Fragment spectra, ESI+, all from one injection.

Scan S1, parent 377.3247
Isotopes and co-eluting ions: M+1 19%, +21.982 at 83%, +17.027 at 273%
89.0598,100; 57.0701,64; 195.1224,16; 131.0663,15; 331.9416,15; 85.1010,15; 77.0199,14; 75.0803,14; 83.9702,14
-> Fragment formulas: 195.1224 C8H19O5+, 85.1010 C6H13+, 75.0803 C4H11O+, 57.0701 C4H9+. C21H45O5+; most likely C21H44O5 as [M+H]+. No structure assigned. Observed at 904 s. CE 40.
Possible structures for C21H44O5 [M+H]+ (probability): 2-[2-[2-(2-tridecoxyethoxy)ethoxy]ethoxy]ethanol, CCCCCCCCCCCCCOCCOCCOCCOCCO: 0.46; not listed: 0.54

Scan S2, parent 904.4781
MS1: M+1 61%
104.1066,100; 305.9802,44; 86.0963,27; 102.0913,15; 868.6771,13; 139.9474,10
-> Unknown. Observed at 893 s. CE 40.

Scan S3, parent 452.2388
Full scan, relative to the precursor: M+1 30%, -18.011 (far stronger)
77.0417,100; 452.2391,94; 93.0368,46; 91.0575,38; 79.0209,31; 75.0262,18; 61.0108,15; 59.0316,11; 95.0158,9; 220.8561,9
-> Formula candidates: C23H38N3O2S2+, score 0.41. Observed at 900 s. CE 40.

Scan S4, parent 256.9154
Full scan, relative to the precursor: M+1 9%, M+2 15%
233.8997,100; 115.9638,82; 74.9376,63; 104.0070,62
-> Likely inorganic or metal-containing ion. Observed at 906 s. CE 40.

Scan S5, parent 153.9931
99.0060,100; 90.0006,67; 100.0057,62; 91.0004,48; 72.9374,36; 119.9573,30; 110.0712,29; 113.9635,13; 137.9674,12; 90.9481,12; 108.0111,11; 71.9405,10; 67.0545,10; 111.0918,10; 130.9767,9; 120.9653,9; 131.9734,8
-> Unassigned. Observed at 893 s. CE 40.

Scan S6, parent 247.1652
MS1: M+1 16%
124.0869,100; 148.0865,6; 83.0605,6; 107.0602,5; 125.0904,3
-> Best ion formula, uncertain: C12H19N6+. Observed at 899 s. CE 40.

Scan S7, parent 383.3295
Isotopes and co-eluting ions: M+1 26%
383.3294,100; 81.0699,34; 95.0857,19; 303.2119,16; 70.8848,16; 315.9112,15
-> Assigned ions: 95.0857 C7H11+, 81.0699 C6H9+. Best ion formula, uncertain: C27H43O+. Class: Steroids and steroid derivatives. Observed at 890 s. CE 40.
Possible structures for C27H42O [M+H]+ (probability): 3,5-cholestadien-7-one, CC(C)CCCC(C)C1CCC2C3C(=O)C=C4C=CCCC4(C)C3CCC12C: 0.47; CC(C)CCCC(C)C1CCC2C3C(C=O)=C4C=CCCC4(C)C3CCC12C: 0.05; not listed: 0.48

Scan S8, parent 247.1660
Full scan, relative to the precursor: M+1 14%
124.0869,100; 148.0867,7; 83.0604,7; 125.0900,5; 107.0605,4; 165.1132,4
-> Assigned ions: 148.0867 C8H10N3+, 124.0869 C6H10N3+. Best ion formula, uncertain: C12H19N6+. Observed at 888 s. CE 40.

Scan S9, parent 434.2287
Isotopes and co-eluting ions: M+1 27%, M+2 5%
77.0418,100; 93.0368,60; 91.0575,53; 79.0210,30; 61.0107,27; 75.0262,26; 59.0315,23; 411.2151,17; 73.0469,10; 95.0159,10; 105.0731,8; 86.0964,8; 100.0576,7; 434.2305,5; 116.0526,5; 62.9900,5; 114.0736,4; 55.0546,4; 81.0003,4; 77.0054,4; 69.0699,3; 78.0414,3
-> Formula candidates: C23H36N3OS2+, score 0.13. Observed at 905 s. CE 40.

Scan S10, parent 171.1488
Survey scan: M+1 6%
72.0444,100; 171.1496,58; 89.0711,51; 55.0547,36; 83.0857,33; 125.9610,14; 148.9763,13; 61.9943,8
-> Assigned ions: 89.0711 C3H9N2O+, 83.0857 C6H11+, 72.0444 C3H6NO+, 55.0547 C4H7+. C9H19N2O+; most likely C9H18N2O as [M+H]+. No structure assigned. Observed at 893 s. CE 40.
Possible structures for C9H18N2O [M+H]+ (probability): 3-Cyclohexyl-1,1-dimethylurea, CN(C)C(=O)NC1CCCCC1: 0.27; not listed: 0.73

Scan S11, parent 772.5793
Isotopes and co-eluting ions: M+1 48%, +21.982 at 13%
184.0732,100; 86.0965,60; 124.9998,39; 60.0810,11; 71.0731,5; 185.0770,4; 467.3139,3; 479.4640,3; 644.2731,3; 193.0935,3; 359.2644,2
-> Not annotated. Observed at 907 s. CE 40.

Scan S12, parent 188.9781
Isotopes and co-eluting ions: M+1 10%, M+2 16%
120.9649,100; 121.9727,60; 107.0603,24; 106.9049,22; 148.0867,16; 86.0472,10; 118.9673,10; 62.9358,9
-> Likely inorganic or metal-containing ion. Observed at 908 s. CE 40.

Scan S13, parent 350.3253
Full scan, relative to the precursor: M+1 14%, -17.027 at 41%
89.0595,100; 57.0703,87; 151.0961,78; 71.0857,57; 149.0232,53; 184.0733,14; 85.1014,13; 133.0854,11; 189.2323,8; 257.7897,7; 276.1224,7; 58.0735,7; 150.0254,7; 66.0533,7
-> Fragment formulas: 151.0961 C6H15O4+, 85.1014 C6H13+, 71.0857 C5H11+, 57.0703 C4H9+. [M+NH4]+ of C19H40O4; a weak lead is 2-[2-(2-tridecoxyethoxy)ethoxy]ethanol, CCCCCCCCCCCCCOCCOCCOCCO or something close to it. Class: Organooxygen compounds. Observed at 908 s. CE 40.
Possible structures for C19H40O4 [M+NH4]+ (probability): 2-[2-(2-tridecoxyethoxy)ethoxy]ethanol, CCCCCCCCCCCCCOCCOCCOCCO: 0.55; 2-[2-[2-(11-methyldodecoxy)ethoxy]ethoxy]ethanol, CC(C)CCCCCCCCCCOCCOCCOCCO: 0.07; not listed: 0.38

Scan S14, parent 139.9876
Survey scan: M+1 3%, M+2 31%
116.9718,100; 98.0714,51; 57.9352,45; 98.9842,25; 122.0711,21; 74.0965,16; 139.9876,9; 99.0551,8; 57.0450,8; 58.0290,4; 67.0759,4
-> Likely inorganic or metal-containing ion. Observed at 902 s. CE 40.

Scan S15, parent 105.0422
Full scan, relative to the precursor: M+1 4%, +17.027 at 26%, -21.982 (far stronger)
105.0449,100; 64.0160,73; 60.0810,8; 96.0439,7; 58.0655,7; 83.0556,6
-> No confident match or formula. Observed at 896 s. CE 40.

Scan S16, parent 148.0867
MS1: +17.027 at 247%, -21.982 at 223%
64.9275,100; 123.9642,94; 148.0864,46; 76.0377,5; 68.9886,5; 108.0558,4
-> Best ion formula, uncertain: C8H10N3+. A better scan would help confirm this. Much of the strong signal is not assigned to this ion. Observed at 900 s. CE 40.

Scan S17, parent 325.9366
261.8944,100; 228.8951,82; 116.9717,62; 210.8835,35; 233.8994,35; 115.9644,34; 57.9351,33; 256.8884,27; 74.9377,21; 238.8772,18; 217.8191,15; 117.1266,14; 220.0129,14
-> Likely inorganic or metal-containing ion. Observed at 909 s. CE 40.

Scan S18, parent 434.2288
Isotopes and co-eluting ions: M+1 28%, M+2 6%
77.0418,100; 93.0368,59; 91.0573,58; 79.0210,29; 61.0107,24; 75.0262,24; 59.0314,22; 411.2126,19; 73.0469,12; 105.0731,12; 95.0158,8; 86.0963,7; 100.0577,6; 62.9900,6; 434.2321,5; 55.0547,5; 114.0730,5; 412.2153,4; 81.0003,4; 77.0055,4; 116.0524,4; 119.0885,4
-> Formula candidates: C23H36N3OS2+, score 0.12. Observed at 895 s. CE 40.

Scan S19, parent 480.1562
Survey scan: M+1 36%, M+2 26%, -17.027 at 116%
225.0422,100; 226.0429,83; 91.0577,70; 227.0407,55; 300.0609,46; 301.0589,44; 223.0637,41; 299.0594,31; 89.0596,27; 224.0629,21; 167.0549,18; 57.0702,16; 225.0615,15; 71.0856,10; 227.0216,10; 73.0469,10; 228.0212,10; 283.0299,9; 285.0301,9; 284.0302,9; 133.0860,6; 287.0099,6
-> Best ion formula, uncertain: C23H25F3N3O3S+. Another ion of the same compound would help confirm this. Observed at 888 s. CE 40.

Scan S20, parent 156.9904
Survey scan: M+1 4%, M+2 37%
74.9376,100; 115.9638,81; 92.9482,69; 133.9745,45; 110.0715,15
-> Likely inorganic or metal-containing ion. Observed at 887 s. CE 40.

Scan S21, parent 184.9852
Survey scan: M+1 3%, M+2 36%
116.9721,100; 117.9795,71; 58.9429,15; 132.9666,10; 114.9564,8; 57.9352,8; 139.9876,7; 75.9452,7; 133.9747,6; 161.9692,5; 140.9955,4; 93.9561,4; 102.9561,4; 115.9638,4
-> Likely inorganic or metal-containing ion. Observed at 899 s. CE 40.

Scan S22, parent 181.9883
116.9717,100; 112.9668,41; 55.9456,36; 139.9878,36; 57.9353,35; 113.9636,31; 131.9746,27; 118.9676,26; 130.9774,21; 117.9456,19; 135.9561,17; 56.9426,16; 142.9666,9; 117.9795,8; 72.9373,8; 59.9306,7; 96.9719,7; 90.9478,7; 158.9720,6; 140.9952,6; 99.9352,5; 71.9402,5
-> Likely inorganic or metal-containing ion. Observed at 900 s. CE 40.

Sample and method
Sample origin: Canis lupus familiaris
Acquired on: Thermo Q Exactive Orbitrap
Material: serum
This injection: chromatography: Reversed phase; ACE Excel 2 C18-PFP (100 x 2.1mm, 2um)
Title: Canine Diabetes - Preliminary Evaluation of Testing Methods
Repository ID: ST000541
